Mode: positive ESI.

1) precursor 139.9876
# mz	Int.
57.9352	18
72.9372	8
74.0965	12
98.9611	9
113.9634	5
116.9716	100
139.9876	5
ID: Likely nickel adduct ion: NiC4H6N2+. (p = 0.60). RT 9.1 min.

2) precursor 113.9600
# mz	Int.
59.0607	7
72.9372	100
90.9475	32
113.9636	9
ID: Likely inorganic or metal-containing ion. (p = 0.80). RT 9.1 min.

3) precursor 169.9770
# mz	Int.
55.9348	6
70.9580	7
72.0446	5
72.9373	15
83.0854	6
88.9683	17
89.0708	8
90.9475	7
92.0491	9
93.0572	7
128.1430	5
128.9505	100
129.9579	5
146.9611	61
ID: Likely inorganic or metal-containing ion. (p = 0.80). RT 9.1 min.

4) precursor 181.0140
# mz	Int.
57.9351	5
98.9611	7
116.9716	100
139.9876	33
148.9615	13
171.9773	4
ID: Likely inorganic or metal-containing ion. (p = 0.80). RT 9.1 min.

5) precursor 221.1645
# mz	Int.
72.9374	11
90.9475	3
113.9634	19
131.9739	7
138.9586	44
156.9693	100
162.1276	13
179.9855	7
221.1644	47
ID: Likely inorganic or metal-containing ion. (p = 0.80). RT 9.1 min.

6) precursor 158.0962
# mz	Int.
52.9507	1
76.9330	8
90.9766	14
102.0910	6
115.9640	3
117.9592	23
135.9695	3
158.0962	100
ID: Likely inorganic or metal-containing ion. A better scan would help confirm this. (p = 0.78). RT 9.1 min.

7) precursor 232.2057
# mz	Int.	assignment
61.0306	4
148.1116	6	C10H14N+
162.1277	5	C11H16N+
174.1278	10	C12H16N+
185.1952	4
232.2052	100	precursor
ID: Likely formula C16H25N ([M+H]+, ion C16H26N+). (p = 0.74). RT 9.1 min.
Ranked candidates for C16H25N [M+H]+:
  N-[2,6-di(propan-2-yl)phenyl]-2-methylpropan-1-imine, CC(C)C=Nc1c(C(C)C)cccc1C(C)C (0.12)
  CC1=CC2C(C(C)C)CCC(C)(C#N)C2CC1 (0.04)
  something else (0.84)

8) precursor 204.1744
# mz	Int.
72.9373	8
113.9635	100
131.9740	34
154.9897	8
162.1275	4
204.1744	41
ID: Tentative composition C14H22N+. The call may need more than this one scan. Some main peaks are unassigned, so the spectrum may be mixed. RT 9.1 min.

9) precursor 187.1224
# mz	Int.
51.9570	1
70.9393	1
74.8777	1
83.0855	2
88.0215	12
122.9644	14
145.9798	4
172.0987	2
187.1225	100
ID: Tentative composition C12H15N2+. This ion alone may not settle the call. RT 9.2 min.

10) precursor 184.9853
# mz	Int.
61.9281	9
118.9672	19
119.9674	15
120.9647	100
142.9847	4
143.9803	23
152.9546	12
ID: Likely inorganic or metal-containing ion. (p = 0.80). RT 9.2 min.

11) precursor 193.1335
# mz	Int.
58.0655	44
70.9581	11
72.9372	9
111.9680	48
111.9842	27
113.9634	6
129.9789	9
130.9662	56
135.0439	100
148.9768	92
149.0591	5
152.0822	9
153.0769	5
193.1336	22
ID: Tentative composition C11H17N2O+. A better scan would help confirm this. Some main peaks are unassigned, so the spectrum may be mixed. RT 9.2 min.

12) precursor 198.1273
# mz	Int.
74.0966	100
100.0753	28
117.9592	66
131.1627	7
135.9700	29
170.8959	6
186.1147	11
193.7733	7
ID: Tentative composition C14H16N+. A better scan would help confirm this. Some main peaks are unassigned, so the spectrum may be mixed. RT 9.3 min.

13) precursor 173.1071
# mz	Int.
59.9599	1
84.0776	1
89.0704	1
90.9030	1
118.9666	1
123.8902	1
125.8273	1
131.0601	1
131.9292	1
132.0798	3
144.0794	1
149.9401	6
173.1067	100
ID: Likely inorganic or metal-containing ion. (p = 0.80). RT 9.3 min.

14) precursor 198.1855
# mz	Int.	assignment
69.0699	5	C5H9+
74.0965	100	C4H12N+
76.9331	5
83.0858	5	C6H11+
93.9264	4
97.1006	4	C7H13+
100.0756	28	C5H10NO+
115.9635	6
117.9595	29
135.9695	7
147.8264	4
153.8253	4
158.1543	8	C9H20NO+
198.1841	8	precursor
ID: Likely formula C12H23NO ([M+H]+, ion C12H24NO+). (p = 0.72). RT 9.3 min.

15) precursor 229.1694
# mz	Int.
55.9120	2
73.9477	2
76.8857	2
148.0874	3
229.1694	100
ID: Tentative composition C15H21N2+. A better scan would help confirm this. RT 9.4 min.

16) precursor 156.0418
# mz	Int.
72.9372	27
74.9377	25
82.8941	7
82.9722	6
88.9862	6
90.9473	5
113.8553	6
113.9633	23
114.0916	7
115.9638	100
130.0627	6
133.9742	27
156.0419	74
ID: Likely inorganic or metal-containing ion. (p = 0.80). RT 9.4 min.

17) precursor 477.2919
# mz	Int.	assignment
57.0703	41	C4H9+
72.0290	4
91.0546	4
126.0110	4
250.0796	4
253.0422	100	C12H11FO3P+
254.0446	6
309.1040	66	C16H19FO3P+
365.1683	58	C20H27FO3P+
366.1737	6
401.3980	4
405.0946	4
436.7976	4
471.7014	5
ID: Tentative composition C28H43FO3P+. (p = 0.62). RT 9.4 min.
Ranked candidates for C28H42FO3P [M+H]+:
  CC(C)(C)c1ccc(OP(=O)(F)Oc2ccc(C(C)(C)C)cc2C(C)(C)C)c(C(C)(C)C)c1 (0.49)
  something else (0.51)

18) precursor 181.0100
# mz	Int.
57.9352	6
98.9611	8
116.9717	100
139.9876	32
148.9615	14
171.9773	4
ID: Likely inorganic or metal-containing ion. (p = 0.80). RT 9.5 min.

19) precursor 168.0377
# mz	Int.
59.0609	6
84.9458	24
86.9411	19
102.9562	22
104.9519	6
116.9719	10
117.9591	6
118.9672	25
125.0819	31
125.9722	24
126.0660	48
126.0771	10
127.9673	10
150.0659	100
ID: Likely inorganic or metal-containing ion. A better scan would help confirm this. (p = 0.78). RT 9.5 min.

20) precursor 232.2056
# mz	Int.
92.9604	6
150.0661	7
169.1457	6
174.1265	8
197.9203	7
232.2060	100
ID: Tentative composition C16H26N+. A better scan would help confirm this. RT 9.5 min.

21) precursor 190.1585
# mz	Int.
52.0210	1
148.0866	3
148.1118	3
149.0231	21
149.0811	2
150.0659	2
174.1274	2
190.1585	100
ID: Composition C13H20N+; not identified further. RT 9.6 min.

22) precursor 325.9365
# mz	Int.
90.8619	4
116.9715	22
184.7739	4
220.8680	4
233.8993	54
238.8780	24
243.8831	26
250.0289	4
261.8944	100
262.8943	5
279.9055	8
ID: Likely inorganic or metal-containing ion. (p = 0.80). RT 9.6 min.

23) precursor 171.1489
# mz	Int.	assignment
55.0546	3	C4H7+
72.0444	53	C3H6NO+
72.9373	14
83.0854	23	C6H11+
89.0708	72	C3H9N2O+
90.9473	3
104.9780	3
116.9719	25
129.9586	3
139.9879	4
147.9691	4
148.9770	3
150.8828	3
171.1490	100	precursor
ID: Tentatively 3-Cyclohexyl-1,1-dimethylurea, CN(C)C(=O)NC1CCCCC1 (C9H18N2O, [M+H]+). (p = 0.59). RT 9.6 min.
Ranked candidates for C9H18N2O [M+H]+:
  3-Cyclohexyl-1,1-dimethylurea, CN(C)C(=O)NC1CCCCC1 (0.59)
  something else (0.41)

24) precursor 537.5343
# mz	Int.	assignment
203.1252	3
281.2944	36	C18H37N2+
282.2778	100	C18H36NO+
282.3061	4
283.2810	10
299.3045	27	C18H39N2O+
537.5320	3	precursor
ID: Tentatively N-[2-(hexadecanoylamino)ethyl]hexadecanamide, CCCCCCCCCCCCCCCC(=O)NCCNC(=O)CCCCCCCCCCCCCCC or a related isomer (C34H68N2O2, [M+H]+). Class: Fatty Acyls. (p = 0.68). RT 9.6 min.
Ranked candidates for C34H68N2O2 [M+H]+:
  N-[2-(hexadecanoylamino)ethyl]hexadecanamide, CCCCCCCCCCCCCCCC(=O)NCCNC(=O)CCCCCCCCCCCCCCC (0.68)
  something else (0.32)

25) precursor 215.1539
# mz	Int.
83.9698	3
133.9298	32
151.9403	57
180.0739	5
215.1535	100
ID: Tentative composition C14H19N2+. This ion alone may not settle the call. RT 9.6 min.

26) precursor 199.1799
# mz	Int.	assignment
55.0784	5
74.0965	100	C4H12N+
83.0855	9	C6H11+
100.0754	30	C5H10NO+
109.0525	5
115.9636	12
117.9592	54
129.8674	5
133.9747	7
135.9698	24
158.1539	9	C9H20NO+
182.1537	7	C11H20NO+
199.1802	40	precursor
ID: Likely formula C11H22N2O ([M+H]+, ion C11H23N2O+). Class: Organic carbonic acids and derivatives. (p = 0.76). RT 9.6 min.
Ranked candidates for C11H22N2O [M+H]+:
  3-cyclohexyl-1,1-diethylurea, CCN(CC)C(=O)NC1CCCCC1 (0.49)
  something else (0.51)

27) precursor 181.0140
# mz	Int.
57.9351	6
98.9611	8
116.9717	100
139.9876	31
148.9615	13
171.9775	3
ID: Likely inorganic or metal-containing ion. (p = 0.80). RT 9.6 min.

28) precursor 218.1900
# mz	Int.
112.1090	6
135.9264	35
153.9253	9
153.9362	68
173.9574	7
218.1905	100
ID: Tentative composition C15H24N+. A better scan would help confirm this. Some main peaks are unassigned, so the spectrum may be mixed. RT 9.7 min.

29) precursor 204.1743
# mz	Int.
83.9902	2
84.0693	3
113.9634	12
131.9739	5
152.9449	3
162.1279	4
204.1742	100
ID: Tentative composition C14H22N+. A better scan would help confirm this. RT 9.7 min.

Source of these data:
Species: Rattus
Instrument: Q Exactive
Study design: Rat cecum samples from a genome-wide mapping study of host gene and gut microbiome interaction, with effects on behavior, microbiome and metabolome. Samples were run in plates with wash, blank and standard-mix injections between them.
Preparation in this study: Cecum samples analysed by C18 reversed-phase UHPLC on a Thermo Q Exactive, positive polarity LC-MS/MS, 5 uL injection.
Material: cecum
Method: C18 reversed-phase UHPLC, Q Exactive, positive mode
Study: SEED - Rat Cecum
Accession: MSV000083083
